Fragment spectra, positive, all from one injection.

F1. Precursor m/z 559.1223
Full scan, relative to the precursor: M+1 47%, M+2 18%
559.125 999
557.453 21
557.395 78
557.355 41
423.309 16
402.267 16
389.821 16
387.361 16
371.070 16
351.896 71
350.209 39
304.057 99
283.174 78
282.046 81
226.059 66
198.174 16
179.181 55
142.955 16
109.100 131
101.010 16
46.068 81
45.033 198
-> Low-mass fragments fit 45.033 C2H5O+. Tentative formulas, best first: C27H27O11S+ (score 0.15, explains 47%). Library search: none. It comes off at 18.1 min. CE 20.

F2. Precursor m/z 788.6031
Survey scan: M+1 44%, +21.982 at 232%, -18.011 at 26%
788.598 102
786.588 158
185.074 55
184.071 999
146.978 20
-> C44H87NO8P+; most likely C44H86NO8P as [M+H]+. No structure assigned. A better scan would help confirm this. Confidence 0.87. It comes off at 18.1 min. CE 20.
Annotated peaks: 184.071 C5H15NO4P+

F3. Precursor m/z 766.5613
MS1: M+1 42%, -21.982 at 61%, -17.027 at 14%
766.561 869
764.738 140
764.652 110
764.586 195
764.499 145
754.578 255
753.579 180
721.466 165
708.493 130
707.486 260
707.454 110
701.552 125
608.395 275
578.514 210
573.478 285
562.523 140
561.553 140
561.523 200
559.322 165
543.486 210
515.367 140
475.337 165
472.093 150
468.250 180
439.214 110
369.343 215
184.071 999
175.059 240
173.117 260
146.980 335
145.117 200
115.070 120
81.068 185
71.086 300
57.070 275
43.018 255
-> Neutral losses: C3H9N to 707.486. Low-mass fragments fit 71.086 C5H11+, 57.070 C4H9+, 43.018 C2H3O+. No confident formula. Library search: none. It comes off at 18.1 min. CE 20.

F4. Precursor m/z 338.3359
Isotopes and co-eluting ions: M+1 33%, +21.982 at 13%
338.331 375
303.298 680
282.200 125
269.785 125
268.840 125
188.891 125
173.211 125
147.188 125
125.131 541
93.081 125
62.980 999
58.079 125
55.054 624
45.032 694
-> Tentative composition C22H44NO+. A better scan would help confirm this. It comes off at 18.1 min. CE 20.

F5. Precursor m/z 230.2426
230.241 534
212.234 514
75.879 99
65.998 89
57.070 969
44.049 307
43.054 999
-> Neutral losses: H2O to 212.234. No confident formula. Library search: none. It comes off at 18.1 min. CE 20.

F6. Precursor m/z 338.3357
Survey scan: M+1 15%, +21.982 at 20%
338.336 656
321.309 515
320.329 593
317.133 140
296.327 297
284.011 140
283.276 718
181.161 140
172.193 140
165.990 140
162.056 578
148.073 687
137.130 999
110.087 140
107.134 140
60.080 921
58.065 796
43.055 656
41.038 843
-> Tentative composition C22H44NO+. A better scan would help confirm this. Confidence 0.78. It comes off at 18.1 min. CE 20.
Annotated peaks: 41.038 C3H5+; 43.055 C3H7+; 58.065 C3H8N+; 60.080 C3H10N+; 137.130 C10H17+; 296.327 C20H42N+ (C2H2O lost); 320.329 C22H42N+ (H2O lost); 338.336 precursor

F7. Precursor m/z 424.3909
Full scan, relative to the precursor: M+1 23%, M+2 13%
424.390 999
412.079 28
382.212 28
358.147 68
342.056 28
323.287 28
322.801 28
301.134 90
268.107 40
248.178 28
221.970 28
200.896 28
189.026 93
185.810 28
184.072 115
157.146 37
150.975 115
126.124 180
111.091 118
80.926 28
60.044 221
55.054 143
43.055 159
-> Low-mass fragments fit 60.044 C2H6NO+, 55.054 C4H7+, 43.055 C3H7+. No confident formula. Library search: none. It comes off at 18.1 min. CE 20.

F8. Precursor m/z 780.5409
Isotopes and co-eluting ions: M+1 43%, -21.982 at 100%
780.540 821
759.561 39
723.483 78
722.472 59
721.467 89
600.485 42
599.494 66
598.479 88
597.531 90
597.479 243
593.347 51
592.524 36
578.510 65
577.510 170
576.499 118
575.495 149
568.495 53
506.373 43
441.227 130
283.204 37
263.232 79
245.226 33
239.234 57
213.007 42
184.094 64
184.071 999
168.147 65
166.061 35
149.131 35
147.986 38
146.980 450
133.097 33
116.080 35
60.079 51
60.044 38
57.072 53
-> Tentative composition C42H80NNaO8P+. Confidence 0.62. It comes off at 18.1 min. CE 20.
Annotated peaks: 60.079 C3H10N+; 146.980 C2H5NaO4P+; 239.234 C16H31O+; 263.232 C16H32NaO+; 721.467 C39H71NaO8P+ (C3H9N lost); 722.472 C38H70NNaO8P+ (C4H10 lost); 723.483 C39H73NaO8P+ (C3H7N lost); 780.540 precursor

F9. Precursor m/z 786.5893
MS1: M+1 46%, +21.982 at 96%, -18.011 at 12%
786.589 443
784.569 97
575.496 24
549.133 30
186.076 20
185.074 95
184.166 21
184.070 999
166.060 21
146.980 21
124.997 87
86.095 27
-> Composition C44H85NO8P+; not identified further. A better scan would help confirm this. Confidence 0.93. It comes off at 18.1 min. CE 20.
Annotated peaks: 184.070 C5H15NO4P+; 786.589 precursor

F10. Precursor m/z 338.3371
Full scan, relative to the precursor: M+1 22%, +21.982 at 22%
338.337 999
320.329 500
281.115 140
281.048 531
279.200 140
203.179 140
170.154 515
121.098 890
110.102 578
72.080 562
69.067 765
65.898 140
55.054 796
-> Tentative composition C22H44NO+. A better scan would help confirm this. It comes off at 18.1 min. CE 20.

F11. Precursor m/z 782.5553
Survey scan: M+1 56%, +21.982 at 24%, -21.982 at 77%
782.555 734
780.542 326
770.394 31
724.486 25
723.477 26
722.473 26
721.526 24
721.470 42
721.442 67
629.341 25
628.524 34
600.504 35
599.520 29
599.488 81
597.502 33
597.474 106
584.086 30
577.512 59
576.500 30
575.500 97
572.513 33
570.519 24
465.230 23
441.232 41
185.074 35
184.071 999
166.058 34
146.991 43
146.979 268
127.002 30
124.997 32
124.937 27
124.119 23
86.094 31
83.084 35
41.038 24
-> Tentative composition C44H81NO8P+. Confidence 0.70. It comes off at 18.1 min. CE 20.
Annotated peaks: 184.071 C5H15NO4P+; 575.500 C37H67O4+

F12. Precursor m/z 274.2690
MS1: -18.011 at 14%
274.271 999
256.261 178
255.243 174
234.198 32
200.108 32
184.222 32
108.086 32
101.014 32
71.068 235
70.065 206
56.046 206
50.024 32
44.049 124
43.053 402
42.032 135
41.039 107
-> Composition C16H36NO2+; not identified further. A better scan would help confirm this. Confidence 0.93. It comes off at 18.1 min. CE 20.
Annotated peaks: 41.039 C3H5+; 43.053 C3H7+; 256.261 C16H34NO+ (H2O lost); 274.271 precursor

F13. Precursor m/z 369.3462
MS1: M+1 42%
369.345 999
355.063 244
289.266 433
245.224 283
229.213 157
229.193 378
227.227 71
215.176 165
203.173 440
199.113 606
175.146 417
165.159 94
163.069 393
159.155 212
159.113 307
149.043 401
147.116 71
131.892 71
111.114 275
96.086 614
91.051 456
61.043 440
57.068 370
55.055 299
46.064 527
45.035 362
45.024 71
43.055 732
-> Low-mass fragments fit 57.068 C4H9+, 55.055 C4H7+, 46.064 C2H8N+, 43.055 C3H7+. No confident formula. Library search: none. It comes off at 18.1 min. CE 20.

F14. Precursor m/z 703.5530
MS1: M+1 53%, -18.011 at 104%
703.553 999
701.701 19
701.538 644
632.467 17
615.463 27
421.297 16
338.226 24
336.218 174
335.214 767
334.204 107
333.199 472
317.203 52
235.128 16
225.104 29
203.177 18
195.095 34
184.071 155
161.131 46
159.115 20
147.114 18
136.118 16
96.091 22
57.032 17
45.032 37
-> C45H76NaO4+; most likely C45H76O4 as [M+Na]+. No structure assigned. A better scan would help confirm this. Confidence 0.70. It comes off at 18.1 min. CE 20.
Annotated peaks: 45.032 C2H5O+; 161.131 C12H17+; 333.199 C18H30NaO4+; 335.214 C18H32NaO4+; 703.553 precursor

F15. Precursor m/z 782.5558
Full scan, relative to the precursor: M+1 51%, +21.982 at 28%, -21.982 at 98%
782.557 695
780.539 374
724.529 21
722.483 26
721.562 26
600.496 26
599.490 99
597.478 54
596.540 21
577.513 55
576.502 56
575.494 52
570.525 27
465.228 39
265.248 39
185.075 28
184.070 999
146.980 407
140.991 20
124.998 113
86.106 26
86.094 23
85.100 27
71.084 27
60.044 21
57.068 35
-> Tentative composition C44H81NO8P+. Confidence 0.70. It comes off at 18.1 min. CE 20.
Annotated peaks: 124.998 C2H6O4P+; 184.070 C5H15NO4P+; 782.557 precursor

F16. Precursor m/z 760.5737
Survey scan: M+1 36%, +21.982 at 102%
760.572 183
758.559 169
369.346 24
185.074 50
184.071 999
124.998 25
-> Likely the lipid PC 34:1 (C42H82NO8P, [M+H]+). A better scan would help confirm this. Confidence 0.79. It comes off at 18.1 min. CE 20.
Annotated peaks: 184.071 C5H15NO4P+; 760.572 precursor

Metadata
Sample origin: Homo sapiens
MS platform: Bruker TIMS tof MS
Preparation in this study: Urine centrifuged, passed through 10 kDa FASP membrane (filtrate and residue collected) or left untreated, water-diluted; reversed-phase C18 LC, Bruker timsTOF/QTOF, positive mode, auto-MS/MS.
Material: urine
Extract: untreated raw urine
This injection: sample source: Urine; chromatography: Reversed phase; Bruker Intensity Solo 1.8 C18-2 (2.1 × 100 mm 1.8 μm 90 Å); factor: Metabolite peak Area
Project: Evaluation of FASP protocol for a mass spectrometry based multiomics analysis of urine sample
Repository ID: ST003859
